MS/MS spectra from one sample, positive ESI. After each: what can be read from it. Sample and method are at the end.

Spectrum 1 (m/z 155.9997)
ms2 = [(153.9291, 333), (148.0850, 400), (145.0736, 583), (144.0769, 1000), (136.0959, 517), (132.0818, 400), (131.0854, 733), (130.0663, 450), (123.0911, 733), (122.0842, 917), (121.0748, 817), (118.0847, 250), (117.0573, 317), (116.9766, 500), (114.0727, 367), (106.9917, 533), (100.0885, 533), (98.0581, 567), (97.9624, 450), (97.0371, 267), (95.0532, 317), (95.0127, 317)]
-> By mass alone: 95.0127 C5H3O2+. Formula: undetermined. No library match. It comes off at 101 s.

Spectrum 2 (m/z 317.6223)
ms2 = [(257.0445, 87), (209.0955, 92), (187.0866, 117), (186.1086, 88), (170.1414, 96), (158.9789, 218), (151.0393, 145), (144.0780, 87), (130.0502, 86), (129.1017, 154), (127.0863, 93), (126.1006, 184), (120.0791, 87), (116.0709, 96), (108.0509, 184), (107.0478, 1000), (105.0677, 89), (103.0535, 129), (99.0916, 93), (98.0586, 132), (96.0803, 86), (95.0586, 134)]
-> By mass alone: 116.0709 C5H10NO2+, 99.0916 C5H11N2+. Formula: undetermined. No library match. It comes off at 113 s.

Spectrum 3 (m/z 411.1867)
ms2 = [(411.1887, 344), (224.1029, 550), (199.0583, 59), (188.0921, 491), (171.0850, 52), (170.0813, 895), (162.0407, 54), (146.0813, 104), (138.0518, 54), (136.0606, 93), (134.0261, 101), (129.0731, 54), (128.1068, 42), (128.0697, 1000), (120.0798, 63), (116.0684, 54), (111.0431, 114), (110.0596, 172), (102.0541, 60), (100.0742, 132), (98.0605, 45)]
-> By mass alone: 116.0684 C5H10NO2+, 102.0541 C4H8NO2+. Formula: undetermined. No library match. It comes off at 133 s.

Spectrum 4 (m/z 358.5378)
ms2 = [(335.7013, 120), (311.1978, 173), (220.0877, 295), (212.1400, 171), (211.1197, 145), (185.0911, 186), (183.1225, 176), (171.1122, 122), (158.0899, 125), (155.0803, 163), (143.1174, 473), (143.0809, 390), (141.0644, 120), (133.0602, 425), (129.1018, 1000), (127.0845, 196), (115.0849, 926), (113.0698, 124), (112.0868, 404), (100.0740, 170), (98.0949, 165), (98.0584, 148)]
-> By mass alone: 115.0849 C5H11N2O+, 98.0949 C6H12N+. Formula: undetermined. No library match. It comes off at 147 s.

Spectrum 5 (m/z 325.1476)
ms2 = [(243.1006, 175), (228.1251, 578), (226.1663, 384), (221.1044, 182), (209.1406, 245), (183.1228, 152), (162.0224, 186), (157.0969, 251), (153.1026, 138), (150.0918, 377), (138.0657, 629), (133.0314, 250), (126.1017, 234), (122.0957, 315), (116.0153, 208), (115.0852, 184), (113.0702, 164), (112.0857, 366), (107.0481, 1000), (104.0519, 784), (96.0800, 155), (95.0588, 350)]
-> By mass alone: 115.0852 C5H11N2O+. Formula: undetermined. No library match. It comes off at 203 s.

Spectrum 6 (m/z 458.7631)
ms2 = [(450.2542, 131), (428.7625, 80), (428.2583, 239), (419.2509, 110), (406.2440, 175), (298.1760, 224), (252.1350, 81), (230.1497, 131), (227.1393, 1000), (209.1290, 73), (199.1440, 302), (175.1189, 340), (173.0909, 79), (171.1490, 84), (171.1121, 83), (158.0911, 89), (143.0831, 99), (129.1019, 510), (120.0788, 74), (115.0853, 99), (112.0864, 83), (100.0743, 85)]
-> By mass alone: 115.0853 C5H11N2O+. Formula: undetermined. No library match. It comes off at 211 s.

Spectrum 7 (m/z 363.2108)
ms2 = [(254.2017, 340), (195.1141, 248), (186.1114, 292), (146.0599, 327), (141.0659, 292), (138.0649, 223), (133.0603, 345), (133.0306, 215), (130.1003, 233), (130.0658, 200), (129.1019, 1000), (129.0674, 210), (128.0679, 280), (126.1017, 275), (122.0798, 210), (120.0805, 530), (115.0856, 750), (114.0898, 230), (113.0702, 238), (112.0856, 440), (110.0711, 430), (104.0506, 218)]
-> By mass alone: 122.0798 C4H12NO3+, 115.0856 C5H11N2O+. Formula: undetermined. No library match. It comes off at 217 s.

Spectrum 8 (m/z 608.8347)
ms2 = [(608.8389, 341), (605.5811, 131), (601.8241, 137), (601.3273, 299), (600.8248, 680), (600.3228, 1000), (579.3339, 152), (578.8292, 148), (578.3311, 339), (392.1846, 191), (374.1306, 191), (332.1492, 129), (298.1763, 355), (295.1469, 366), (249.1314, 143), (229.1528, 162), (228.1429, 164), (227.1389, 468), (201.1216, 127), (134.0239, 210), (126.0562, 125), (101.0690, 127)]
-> Precursor loses CH2O to 578.8292. By mass alone: 101.0690 C4H9N2O+. Formula: undetermined. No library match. It comes off at 244 s.

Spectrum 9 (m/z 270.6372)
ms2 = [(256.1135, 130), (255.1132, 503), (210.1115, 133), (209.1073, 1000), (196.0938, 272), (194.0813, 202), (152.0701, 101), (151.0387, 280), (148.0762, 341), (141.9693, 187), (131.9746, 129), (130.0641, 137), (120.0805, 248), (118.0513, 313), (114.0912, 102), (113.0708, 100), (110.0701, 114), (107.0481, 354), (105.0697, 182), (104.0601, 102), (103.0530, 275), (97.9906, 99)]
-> Formula: undetermined. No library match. It comes off at 246 s.

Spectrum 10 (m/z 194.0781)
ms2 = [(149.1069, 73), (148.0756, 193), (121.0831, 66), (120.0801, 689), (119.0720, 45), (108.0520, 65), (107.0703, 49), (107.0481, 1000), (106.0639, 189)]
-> Formula candidates: C10H12NO3+ 0.63. Top candidate: [M+H]+ of C10H11NO3. If C10H12NO3+: main product ions: 148.0756 C9H10NO+, 120.0801 C8H10N+, 107.0481 C7H7O+, 106.0639 C7H8N+. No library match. It comes off at 249 s.

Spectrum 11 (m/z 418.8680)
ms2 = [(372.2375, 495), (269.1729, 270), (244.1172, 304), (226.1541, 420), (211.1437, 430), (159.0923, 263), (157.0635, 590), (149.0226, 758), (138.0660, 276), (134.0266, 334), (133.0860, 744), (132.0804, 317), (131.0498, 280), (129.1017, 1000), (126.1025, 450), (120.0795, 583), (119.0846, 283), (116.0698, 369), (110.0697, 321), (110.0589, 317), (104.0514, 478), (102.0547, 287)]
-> By mass alone: 116.0698 C5H10NO2+, 102.0547 C4H8NO2+. Formula: undetermined. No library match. It comes off at 262 s.

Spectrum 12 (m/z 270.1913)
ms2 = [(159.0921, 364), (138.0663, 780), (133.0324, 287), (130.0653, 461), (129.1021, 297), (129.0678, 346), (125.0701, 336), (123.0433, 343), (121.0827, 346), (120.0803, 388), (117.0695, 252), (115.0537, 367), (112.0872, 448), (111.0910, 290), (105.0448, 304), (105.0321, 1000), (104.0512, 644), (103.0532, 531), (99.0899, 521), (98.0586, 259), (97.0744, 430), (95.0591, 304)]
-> By mass alone: 99.0899 C5H11N2+. Formula: undetermined. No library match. It comes off at 273 s.

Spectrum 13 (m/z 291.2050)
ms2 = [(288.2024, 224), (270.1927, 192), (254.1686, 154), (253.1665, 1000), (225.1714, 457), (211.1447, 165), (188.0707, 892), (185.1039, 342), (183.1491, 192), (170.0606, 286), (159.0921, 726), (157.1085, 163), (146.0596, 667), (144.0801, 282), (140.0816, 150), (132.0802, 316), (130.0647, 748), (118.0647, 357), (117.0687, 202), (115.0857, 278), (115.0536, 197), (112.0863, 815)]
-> By mass alone: 115.0857 C5H11N2O+. Formula candidates: C17H27N2O2+ 0.21. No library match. It comes off at 294 s.

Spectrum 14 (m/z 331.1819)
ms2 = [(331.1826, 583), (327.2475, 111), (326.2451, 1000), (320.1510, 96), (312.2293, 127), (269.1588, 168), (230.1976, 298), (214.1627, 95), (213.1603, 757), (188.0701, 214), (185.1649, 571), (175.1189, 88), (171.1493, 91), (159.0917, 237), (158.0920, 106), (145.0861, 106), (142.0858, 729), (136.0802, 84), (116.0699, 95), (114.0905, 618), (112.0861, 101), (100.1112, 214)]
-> By mass alone: 116.0699 C5H10NO2+, 100.1112 C6H14N+. Formula: undetermined. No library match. It comes off at 307 s.

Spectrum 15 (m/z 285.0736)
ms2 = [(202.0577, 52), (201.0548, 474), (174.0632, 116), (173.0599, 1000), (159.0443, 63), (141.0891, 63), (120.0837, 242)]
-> Formula: undetermined. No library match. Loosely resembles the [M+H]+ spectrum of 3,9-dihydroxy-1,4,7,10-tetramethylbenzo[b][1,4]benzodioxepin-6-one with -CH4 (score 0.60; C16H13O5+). It comes off at 334 s.

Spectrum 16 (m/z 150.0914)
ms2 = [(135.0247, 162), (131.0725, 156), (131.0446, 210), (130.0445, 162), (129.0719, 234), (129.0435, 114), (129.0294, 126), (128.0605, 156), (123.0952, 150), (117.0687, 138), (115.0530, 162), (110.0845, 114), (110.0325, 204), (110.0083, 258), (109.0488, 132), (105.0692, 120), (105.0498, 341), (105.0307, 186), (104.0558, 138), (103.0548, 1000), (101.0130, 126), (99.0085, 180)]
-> Tentative composition C9H12NO+. Much of the strong signal is not assigned to this ion. It comes off at 342 s.

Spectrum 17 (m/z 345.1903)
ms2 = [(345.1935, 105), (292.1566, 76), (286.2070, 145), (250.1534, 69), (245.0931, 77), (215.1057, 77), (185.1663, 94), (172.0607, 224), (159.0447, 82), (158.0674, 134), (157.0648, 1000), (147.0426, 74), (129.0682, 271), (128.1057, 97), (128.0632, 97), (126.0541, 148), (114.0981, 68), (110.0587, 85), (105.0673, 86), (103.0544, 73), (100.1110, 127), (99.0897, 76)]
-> By mass alone: 100.1110 C6H14N+, 99.0897 C5H11N2+. Formula candidates: C18H25N4O3+ 0.13. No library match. It comes off at 346 s.

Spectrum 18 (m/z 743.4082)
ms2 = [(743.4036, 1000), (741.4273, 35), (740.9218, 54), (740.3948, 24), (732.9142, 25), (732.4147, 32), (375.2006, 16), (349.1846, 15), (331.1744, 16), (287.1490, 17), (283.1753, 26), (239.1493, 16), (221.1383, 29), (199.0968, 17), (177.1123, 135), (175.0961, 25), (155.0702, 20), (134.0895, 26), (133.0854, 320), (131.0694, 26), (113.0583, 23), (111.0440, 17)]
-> Formula candidates: C45H59O9+ 0.10. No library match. It comes off at 364 s.

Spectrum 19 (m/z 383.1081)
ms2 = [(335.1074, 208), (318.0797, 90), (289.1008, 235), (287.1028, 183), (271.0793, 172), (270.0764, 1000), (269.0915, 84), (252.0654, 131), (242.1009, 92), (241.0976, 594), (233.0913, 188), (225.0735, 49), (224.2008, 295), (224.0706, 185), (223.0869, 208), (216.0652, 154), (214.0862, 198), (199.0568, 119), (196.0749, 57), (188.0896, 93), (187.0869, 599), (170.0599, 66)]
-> Formula candidates: C16H19N2O9+ 0.51; C13H23N2O9S+ 0.16. Top candidate: [M+H]+ of C16H18N2O9. If C16H19N2O9+: assigned ions: 318.0797 C12H16NO9+, 287.1028 C15H15N2O4+, 270.0764 C15H12NO4+, 269.0915 C15H13N2O3+, 252.0654 C15H10NO3+, 241.0976 C14H13N2O2+, 233.0913 C12H13N2O3+, 224.0706 C14H10NO2+, 223.0869 C14H11N2O+, 216.0652 C12H10NO3+, 214.0862 C13H12NO2+, 196.0749 C13H10NO+, 187.0869 C11H11N2O+, 170.0599 C11H8NO+. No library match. It comes off at 366 s.

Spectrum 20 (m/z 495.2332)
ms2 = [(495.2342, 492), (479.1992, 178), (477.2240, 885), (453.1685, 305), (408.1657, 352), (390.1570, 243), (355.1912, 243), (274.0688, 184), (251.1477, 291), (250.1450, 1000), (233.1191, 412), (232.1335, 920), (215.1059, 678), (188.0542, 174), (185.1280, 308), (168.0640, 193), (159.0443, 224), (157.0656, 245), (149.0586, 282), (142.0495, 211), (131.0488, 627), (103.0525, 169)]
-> Precursor loses H2O to 477.2240. Formula candidates: C24H35N2O9+ 0.10. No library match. It comes off at 380 s.

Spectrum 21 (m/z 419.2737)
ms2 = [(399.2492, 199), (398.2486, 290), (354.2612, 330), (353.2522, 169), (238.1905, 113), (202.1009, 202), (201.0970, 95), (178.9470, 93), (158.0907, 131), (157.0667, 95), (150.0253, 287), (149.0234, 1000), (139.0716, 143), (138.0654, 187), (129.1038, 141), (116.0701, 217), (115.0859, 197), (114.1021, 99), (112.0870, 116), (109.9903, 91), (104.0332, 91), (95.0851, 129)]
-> By mass alone: 116.0701 C5H10NO2+, 115.0859 C5H11N2O+, 104.0332 C3H6NO3+. Formula: undetermined. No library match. It comes off at 406 s.

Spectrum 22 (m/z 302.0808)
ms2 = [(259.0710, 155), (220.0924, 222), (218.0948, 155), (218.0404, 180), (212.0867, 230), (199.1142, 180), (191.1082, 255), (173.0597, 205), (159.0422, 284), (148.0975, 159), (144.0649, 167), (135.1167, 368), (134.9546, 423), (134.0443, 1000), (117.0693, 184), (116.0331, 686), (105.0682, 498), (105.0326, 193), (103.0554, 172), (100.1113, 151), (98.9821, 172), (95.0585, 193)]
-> By mass alone: 135.1167 C10H15+, 116.0331 C4H6NO3+, 100.1113 C6H14N+. Formula: undetermined. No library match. It comes off at 411 s.

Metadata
Species: Photorhabdus or Xenorhabdus
MS platform: impact
Preparation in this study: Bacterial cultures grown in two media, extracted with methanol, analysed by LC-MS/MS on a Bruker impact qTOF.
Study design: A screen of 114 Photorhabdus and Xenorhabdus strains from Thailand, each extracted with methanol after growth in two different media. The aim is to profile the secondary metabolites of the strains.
Method: Bruker impact qTOF LC-MS/MS
Extract: methanol
Material: bacterial culture extract
Title: PhotoXeno Thai screen
Keywords: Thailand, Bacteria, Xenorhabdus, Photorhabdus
